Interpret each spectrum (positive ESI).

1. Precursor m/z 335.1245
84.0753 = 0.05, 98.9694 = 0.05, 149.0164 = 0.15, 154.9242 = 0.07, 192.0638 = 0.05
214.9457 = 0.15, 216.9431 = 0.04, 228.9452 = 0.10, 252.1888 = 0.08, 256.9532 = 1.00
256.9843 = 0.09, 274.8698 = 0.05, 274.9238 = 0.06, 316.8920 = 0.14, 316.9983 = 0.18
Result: Tentative composition C19H20NaO4+. This ion alone may not settle the call. It comes off at 0.3 min.

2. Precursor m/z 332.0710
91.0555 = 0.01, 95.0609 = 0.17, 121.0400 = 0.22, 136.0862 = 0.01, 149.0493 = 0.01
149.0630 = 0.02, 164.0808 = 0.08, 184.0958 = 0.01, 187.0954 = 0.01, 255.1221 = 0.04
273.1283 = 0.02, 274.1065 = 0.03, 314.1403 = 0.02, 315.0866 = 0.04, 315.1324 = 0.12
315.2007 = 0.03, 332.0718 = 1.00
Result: [M+H]+ of C15H13N3O4S; best candidate, uncertain: Piroxicam, CN1C(C(=O)Nc2ccccn2)=C(O)c2ccccc2S1(=O)=O. Likely class: Benzothiazines. This scan alone may not settle the call. It comes off at 0.3 min.
Possible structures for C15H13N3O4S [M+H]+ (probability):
0.67 Piroxicam, CN1C(C(=O)Nc2ccccn2)=C(O)c2ccccc2S1(=O)=O
0.33 other
Peak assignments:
95.0609 C5H7N2+
121.0400 C6H5N2O+
136.0862 C7H10N3+
332.0718 C15H14N3O4S+ (precursor)

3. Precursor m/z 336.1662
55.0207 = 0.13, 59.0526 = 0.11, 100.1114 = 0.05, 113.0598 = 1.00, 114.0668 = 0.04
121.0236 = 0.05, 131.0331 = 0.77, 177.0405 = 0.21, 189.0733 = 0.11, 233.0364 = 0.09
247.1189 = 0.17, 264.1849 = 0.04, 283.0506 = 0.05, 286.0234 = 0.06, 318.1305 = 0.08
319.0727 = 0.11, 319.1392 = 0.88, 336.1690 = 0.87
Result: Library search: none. No confident formula. Losses from the precursor: NH3 to 319.1392. Low-mass fragments fit 100.1114 C6H14N+. It comes off at 0.3 min.

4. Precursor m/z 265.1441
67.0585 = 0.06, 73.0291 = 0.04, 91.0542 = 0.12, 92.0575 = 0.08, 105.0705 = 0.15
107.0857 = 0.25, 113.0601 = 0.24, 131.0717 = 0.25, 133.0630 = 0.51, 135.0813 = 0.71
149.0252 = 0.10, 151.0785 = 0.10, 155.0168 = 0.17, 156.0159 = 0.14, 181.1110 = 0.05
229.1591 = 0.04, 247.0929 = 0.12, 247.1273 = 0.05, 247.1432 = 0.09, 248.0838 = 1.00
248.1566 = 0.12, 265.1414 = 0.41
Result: Ion formula C15H21O4+; adduct and structure open. This scan alone may not settle the call. It comes off at 0.5 min.

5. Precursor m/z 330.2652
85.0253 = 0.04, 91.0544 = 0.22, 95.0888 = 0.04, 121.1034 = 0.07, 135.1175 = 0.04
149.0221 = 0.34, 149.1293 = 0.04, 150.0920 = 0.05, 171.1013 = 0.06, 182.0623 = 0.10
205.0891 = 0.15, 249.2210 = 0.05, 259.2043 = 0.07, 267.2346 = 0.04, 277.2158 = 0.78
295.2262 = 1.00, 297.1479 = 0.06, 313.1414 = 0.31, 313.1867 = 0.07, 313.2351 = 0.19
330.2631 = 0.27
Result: Tentative composition C18H36NO4+. The call may need more than this one scan. It comes off at 0.5 min.
Peak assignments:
91.0544 C7H7+
135.1175 C10H15+
150.0920 C9H12NO+
171.1013 C9H15O3+
249.2210 C17H29O+ (CH7NO3 lost)
277.2158 C18H29O2+ (2 H2O + NH3 lost)
295.2262 C18H31O3+ (H2O + NH3 lost)
330.2631 C18H36NO4+ (precursor)

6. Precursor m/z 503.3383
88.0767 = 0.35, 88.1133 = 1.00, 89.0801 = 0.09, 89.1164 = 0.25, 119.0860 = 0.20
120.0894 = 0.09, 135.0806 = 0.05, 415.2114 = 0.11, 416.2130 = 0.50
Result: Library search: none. No confident formula. Low-mass fragments fit 119.0860 C9H11+, 88.0767 C4H10NO+. It comes off at 0.6 min.

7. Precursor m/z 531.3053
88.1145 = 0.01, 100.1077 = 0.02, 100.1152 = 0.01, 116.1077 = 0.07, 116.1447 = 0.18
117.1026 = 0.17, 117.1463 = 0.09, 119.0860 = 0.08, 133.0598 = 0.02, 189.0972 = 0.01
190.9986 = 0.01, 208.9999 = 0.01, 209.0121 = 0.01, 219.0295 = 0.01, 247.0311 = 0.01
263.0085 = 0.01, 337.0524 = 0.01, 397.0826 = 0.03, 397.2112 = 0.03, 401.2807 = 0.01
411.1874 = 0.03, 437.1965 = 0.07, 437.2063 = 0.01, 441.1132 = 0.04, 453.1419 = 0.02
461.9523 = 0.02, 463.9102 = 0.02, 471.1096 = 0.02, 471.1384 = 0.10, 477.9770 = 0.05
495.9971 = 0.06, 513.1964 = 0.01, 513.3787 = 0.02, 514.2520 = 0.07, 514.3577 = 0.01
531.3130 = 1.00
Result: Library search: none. No confident formula. Low-mass fragments fit 119.0860 C9H11+, 117.1026 C5H13N2O+, 116.1077 C6H14NO+. It comes off at 0.7 min.

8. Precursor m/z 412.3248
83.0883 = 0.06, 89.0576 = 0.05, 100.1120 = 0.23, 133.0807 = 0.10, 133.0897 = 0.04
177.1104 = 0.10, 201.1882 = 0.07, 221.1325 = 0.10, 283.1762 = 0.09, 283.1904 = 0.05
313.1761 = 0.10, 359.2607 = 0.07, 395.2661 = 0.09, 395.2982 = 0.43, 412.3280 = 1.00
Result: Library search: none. No confident formula. Losses from the precursor: NH3 to 395.2982. Low-mass fragments fit 100.1120 C6H14N+. It comes off at 0.8 min.

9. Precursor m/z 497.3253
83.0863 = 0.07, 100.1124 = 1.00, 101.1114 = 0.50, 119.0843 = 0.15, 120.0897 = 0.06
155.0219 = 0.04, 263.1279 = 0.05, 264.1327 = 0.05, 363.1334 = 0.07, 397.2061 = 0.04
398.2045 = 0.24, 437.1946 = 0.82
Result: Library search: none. No confident formula. Low-mass fragments fit 100.1124 C6H14N+, 83.0863 C6H11+. It comes off at 0.9 min.

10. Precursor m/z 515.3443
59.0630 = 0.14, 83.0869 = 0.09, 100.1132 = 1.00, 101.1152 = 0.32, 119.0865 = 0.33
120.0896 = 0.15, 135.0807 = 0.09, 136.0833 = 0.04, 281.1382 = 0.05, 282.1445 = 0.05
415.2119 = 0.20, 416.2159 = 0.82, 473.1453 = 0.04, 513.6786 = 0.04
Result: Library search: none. No confident formula. Low-mass fragments fit 119.0865 C9H11+, 100.1132 C6H14N+. It comes off at 0.9 min.

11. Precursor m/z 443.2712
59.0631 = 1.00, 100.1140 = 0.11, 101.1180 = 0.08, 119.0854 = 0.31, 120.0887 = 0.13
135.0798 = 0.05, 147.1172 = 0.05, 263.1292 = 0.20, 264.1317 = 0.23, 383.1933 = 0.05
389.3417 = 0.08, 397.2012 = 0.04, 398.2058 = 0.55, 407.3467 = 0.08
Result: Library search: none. No confident formula. Low-mass fragments fit 147.1172 C11H15+, 119.0854 C9H11+. It comes off at 1.0 min.

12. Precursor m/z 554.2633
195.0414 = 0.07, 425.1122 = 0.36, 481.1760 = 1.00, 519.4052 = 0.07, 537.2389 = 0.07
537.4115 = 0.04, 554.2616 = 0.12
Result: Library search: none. Formula candidates: C33H36N3O5+, score 0.12. It comes off at 1.0 min.

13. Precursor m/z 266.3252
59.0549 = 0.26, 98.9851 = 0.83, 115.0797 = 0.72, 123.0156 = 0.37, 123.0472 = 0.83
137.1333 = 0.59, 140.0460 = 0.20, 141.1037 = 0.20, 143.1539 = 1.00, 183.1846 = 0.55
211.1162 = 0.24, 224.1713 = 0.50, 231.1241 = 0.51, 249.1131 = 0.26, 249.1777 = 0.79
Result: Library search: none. No confident formula. It comes off at 1.1 min.

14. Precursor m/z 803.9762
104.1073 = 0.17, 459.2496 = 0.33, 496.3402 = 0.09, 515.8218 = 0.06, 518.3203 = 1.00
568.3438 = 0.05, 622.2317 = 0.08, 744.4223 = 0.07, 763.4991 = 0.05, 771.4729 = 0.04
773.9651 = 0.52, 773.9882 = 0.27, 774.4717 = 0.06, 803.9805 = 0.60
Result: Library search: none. No confident formula. Losses from the precursor: CH2O to 773.9651. Low-mass fragments fit 104.1073 C5H14NO+. It comes off at 1.7 min.

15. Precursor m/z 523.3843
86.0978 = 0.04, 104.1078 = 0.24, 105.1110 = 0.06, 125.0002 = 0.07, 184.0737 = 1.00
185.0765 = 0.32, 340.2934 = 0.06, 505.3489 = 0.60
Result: A weak lead: LPC O-18:2, C26H52NO6P, [M+NH4]+. It comes off at 1.8 min.
Peak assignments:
104.1078 C5H14NO+
125.0002 C2H6O4P+
184.0737 C5H15NO4P+

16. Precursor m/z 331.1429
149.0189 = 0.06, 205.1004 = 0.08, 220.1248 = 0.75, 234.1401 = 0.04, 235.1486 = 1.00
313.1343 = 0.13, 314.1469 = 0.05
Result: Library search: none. Formula candidates: C21H19N2O2+, score 0.20. It comes off at 1.8 min.

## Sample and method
Run type: pooled QC
Method: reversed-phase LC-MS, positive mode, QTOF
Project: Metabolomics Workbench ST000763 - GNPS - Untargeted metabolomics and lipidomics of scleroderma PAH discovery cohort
